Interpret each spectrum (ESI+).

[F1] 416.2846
[57.0709,10.5] C4H9+
[71.0863,12.4] C5H11+
[72.0818,6.9]
[81.0382,6.0]
[86.0970,45.0]
[87.0443,9.8] C4H7O2+
[89.0604,100.0] C4H9O2+
[103.0389,49.5] C4H7O3+
[120.8878,5.8]
[129.1025,23.9]
[133.0863,89.2] C6H13O3+
[177.1133,17.0] C8H17O4+
[215.1385,5.7]
[273.2545,6.1]
Best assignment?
Ion formula probably C18H42NO9+. Observed at 445 s. Energy setting: 30.

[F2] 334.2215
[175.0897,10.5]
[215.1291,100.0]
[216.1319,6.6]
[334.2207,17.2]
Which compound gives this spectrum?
Tentative formulas, best first: C16H32NO6+ 0.85. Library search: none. Observed at 445 s. Energy setting: 30.

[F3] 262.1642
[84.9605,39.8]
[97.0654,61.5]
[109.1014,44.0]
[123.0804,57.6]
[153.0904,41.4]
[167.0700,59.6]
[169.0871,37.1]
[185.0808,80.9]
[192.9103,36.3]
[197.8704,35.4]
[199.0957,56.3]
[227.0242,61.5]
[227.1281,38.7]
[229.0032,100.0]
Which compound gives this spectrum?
The ion is C12H24NO5+. A better scan would help confirm this. Observed at 446 s. Energy setting: 30.

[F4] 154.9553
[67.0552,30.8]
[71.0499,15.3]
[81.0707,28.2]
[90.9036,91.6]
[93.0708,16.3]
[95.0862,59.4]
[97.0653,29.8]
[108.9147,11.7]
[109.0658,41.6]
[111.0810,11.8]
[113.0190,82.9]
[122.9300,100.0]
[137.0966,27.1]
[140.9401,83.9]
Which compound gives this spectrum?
Neutral losses: CH4O to 122.9300, C2H6O to 108.9147. No confident formula. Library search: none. Observed at 446 s. Energy setting: 30.

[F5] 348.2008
[88.0763,4.5]
[101.0607,8.3] C5H9O2+
[109.0658,20.1] C7H9O+
[123.0804,5.4] C8H11O+
[136.0624,14.3]
[169.0869,100.0] C9H13O3+
What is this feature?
C16H30NO7+; most likely C16H26O7 as [M+NH4]+. No structure assigned. A better scan would help confirm this. Observed at 447 s. Energy setting: 30.

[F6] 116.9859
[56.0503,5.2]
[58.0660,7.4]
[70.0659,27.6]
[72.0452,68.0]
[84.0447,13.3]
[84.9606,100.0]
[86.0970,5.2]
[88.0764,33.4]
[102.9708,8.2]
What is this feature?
Neutral losses: CH4O to 84.9606. No confident formula. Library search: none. Observed at 448 s. Energy setting: 30.

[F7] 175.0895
[88.0222,100.0] C3H6NS+
[114.9560,12.6]
[115.9641,6.1]
[116.9718,6.1]
[117.9801,12.0]
[130.0326,87.8] C5H8NOS+
[132.9675,4.6]
[161.0091,7.1]
[175.0897,13.9] precursor
Best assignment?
C7H15N2OS+; most likely C7H14N2OS as [M+H]+. No structure assigned. Observed at 449 s. Energy setting: 30.
Possible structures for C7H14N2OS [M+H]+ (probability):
N,N-dimethylmorpholine-4-carbothioamide, CN(C)C(=S)N1CCOCC1: 0.37
not listed: 0.63

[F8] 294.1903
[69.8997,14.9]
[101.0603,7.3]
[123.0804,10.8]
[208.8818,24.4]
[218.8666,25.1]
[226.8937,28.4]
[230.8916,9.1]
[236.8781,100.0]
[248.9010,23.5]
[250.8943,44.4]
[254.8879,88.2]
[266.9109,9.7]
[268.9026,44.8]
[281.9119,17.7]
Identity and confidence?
Likely inorganic or metal-containing ion. Observed at 449 s. Energy setting: 30.

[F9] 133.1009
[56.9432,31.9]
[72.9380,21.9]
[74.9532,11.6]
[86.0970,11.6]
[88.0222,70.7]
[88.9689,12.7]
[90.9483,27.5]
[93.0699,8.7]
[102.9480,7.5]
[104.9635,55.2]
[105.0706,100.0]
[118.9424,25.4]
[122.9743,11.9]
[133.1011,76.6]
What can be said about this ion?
Neutral losses: C2H4 to 105.0706. By mass alone: 105.0706 C8H9+, 93.0699 C7H9+. No confident formula. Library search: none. Observed at 449 s. Energy setting: 30.

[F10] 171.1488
[72.0452,18.1] C3H6NO+
[73.0401,3.3] C2H5N2O+
[83.0861,4.1] C6H11+
[89.0716,44.9] C3H9N2O+
[157.0179,4.0]
[158.0172,1.9]
[171.1494,100.0] precursor
What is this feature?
Tentatively 3-Cyclohexyl-1,1-dimethylurea, CN(C)C(=O)NC1CCCCC1 (C9H18N2O, [M+H]+). Observed at 450 s. Energy setting: 30.
Possible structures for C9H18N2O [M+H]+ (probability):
3-Cyclohexyl-1,1-dimethylurea, CN(C)C(=O)NC1CCCCC1: 0.65
not listed: 0.35

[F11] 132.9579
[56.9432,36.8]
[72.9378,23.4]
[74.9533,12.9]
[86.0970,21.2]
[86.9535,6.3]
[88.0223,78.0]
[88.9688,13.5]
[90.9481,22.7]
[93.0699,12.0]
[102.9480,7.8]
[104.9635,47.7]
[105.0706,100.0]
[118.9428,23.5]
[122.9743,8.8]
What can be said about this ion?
Likely inorganic or metal-containing ion. A better scan would help confirm this. The spectrum may be mixed. Observed at 450 s. Energy setting: 30.

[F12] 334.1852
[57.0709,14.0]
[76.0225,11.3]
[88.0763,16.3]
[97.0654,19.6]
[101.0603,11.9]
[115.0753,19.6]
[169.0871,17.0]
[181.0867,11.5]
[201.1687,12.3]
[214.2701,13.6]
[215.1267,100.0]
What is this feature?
Ion formula probably C15H28NO7+. A better scan would help confirm this. Observed at 450 s. Energy setting: 30.

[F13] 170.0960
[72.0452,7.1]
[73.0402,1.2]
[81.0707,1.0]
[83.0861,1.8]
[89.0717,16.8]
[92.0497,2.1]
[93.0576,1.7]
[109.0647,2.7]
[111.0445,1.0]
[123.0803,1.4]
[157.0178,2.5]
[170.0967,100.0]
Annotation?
The ion is C12H12N+. Observed at 450 s. Energy setting: 30.

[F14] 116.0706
[56.0503,13.3] C3H6N+
[69.0707,16.4]
[70.0657,55.9] C4H8N+
[71.0499,7.8] C4H7O+
[72.0451,56.9] C3H6NO+
[73.0657,4.4] C4H9O+
[84.0446,24.8] C4H6NO+
[84.9604,100.0]
[88.0761,78.9] C4H10NO+
[102.9708,9.2]
[116.0711,47.6] precursor
Annotation?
C5H10NO2+; most likely C5H9NO2 as [M+H]+. No structure assigned. Observed at 451 s. Energy setting: 30.

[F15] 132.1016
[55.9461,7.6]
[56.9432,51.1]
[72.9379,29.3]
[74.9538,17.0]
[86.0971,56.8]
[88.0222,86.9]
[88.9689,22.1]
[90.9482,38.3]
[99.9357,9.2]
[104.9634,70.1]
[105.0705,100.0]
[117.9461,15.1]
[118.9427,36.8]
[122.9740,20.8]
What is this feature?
The ion is C6H14NO2+. Much of the strong signal is not assigned to this ion. Observed at 451 s. Energy setting: 30.

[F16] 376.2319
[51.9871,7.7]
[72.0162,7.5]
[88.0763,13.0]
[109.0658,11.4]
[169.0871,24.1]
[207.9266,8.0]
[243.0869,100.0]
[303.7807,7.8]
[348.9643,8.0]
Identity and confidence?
Ion formula probably C18H34NO7+. A better scan would help confirm this. Much of the strong signal is not assigned to this ion. Observed at 451 s. Energy setting: 30.

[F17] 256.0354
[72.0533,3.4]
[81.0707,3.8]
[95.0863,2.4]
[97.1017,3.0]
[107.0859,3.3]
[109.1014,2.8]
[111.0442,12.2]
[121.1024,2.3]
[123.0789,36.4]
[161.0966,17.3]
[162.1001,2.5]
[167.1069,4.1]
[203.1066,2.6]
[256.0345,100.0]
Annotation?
By mass alone: 111.0442 C6H7O2+, 107.0859 C8H11+. No confident formula. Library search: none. Observed at 451 s. Energy setting: 30.

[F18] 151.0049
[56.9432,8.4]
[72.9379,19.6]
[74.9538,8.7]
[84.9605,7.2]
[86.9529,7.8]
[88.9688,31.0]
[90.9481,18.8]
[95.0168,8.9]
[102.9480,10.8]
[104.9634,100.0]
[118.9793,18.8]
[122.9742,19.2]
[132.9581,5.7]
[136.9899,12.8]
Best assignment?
Likely inorganic or metal-containing ion. Observed at 451 s. Energy setting: 30.

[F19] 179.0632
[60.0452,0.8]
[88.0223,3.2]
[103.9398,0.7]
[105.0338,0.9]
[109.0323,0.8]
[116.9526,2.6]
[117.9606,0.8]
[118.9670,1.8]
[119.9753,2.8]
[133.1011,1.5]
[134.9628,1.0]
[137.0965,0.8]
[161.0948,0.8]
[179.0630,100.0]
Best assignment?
Likely inorganic or metal-containing ion. A better scan would help confirm this. Observed at 452 s. Energy setting: 30.

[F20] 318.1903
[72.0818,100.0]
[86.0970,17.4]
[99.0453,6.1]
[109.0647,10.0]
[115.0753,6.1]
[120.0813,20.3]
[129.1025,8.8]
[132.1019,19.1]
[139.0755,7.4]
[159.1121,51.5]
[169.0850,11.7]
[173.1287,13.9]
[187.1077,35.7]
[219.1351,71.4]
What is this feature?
Ion formula probably C15H28NO6+. A better scan would help confirm this. Observed at 452 s. Energy setting: 30.

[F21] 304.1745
[57.0709,30.5] C4H9+
[86.0970,30.3] C5H12N+
[109.0658,32.0] C7H9O+
[111.1177,100.0] C8H15+
[113.0591,30.2] C6H9O2+
[169.0871,51.3] C9H13O3+
[177.1290,29.9] C12H17O+
[233.1170,34.3]
[269.1040,35.0]
[273.7006,34.6]
[290.1652,35.4]
Identity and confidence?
Ion formula probably C14H26NO6+. Observed at 452 s. Energy setting: 30.
Possible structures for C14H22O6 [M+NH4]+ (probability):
C=C(C)C(=O)OCCOCCOCCOC(=O)C(=C)C: 0.12
not listed: 0.88

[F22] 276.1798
[71.9994,32.9]
[97.0654,26.9] C6H9O+
[111.0799,29.8] C7H11O+
[113.0603,39.2] C6H9O2+
[115.0754,100.0] C6H11O2+
[123.0804,19.6] C8H11O+
[139.0756,33.3] C8H11O2+
[153.0922,29.5]
[195.1015,19.0] C11H15O3+
[203.0133,58.8]
[205.1230,18.7] C13H17O2+
[223.1331,42.8] C13H19O3+
[235.1694,32.9]
[241.1080,27.6]
What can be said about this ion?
Ion formula probably C13H26NO5+. Observed at 453 s. Energy setting: 30.

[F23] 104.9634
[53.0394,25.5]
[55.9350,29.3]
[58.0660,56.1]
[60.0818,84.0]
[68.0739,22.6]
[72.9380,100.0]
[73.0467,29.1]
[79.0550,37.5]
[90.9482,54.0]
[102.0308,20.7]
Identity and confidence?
Reads as iron adduct ion (FeCH5O2+). Observed at 453 s. Energy setting: 30.

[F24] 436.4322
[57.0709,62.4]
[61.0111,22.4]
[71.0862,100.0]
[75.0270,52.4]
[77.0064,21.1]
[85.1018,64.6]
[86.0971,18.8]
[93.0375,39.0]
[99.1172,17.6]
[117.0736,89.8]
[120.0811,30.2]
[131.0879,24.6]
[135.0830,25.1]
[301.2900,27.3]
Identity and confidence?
By mass alone: 120.0811 C8H10N+, 99.1172 C7H15+, 86.0971 C5H12N+, 85.1018 C6H13+, 71.0862 C5H11+. No confident formula. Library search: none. Observed at 455 s. Energy setting: 30.

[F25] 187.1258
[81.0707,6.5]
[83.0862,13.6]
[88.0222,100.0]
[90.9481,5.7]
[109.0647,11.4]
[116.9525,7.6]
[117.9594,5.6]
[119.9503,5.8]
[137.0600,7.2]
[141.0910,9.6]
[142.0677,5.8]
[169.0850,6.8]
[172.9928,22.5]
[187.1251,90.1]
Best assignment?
By mass alone: 83.0862 C6H11+. Tentative formulas, best first: C9H19N2S+ 0.21. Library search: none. Observed at 456 s. Energy setting: 30.

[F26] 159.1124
[72.0452,100.0] C3H6NO+
[114.0554,45.8] C5H8NO2+
[159.1119,29.9] precursor
What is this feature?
[M+H]+ of C7H14N2O2; a weak lead is N,N-dimethylmorpholine-4-carboxamide, CN(C)C(=O)N1CCOCC1 or something close to it. Observed at 457 s. Energy setting: 30.
Possible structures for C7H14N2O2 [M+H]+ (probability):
N,N-dimethylmorpholine-4-carboxamide, CN(C)C(=O)N1CCOCC1: 0.40
not listed: 0.60

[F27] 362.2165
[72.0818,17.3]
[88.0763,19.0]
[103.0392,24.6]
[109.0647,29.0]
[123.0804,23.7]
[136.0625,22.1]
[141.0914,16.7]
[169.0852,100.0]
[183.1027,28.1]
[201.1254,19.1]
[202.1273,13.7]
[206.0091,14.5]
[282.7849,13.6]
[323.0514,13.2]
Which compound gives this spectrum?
Ion formula probably C17H32NO7+. A better scan would help confirm this. Observed at 457 s. Energy setting: 30.

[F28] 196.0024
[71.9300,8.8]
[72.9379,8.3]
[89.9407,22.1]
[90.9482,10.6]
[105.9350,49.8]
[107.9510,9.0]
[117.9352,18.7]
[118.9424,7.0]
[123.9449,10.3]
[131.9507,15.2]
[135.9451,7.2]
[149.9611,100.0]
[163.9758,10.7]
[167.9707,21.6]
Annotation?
Likely inorganic or metal-containing ion. Observed at 458 s. Energy setting: 30.

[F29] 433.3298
[57.0709,50.5] C4H9+
[71.0863,100.0] C5H11+
[85.1018,66.9] C6H13+
[89.0605,6.8]
[136.0625,6.6]
[149.0231,75.4] C8H5O3+
[150.0273,6.2]
[193.8360,5.1]
Annotation?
C27H45O4+; most likely C27H44O4 as [M+H]+. No structure assigned. Class: Benzene and substituted derivatives. Observed at 458 s. Energy setting: 30.
Possible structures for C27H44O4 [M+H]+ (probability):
CC(C)CCCCCCCOC(=O)c1ccccc1C(=O)OCCCCCCC(C)C: 0.14
2-O-decyl 1-O-nonyl benzene-1,2-dicarboxylate, CCCCCCCCCCOC(=O)c1ccccc1C(=O)OCCCCCCCCC: 0.09
not listed: 0.77

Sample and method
Organism or sample type: Homo sapiens
Mass spectrometer: Agilent 6545 QTOF
Run details: extract: 80% methanol; material: breast cancer cells; strain: MDA-MB-231; genotype: control (empty vector); chromatography: Reversed phase; Agilent InfityLab Poroshell 120 SB-C18 (100 x 2.1mm, 2.7um)
Project: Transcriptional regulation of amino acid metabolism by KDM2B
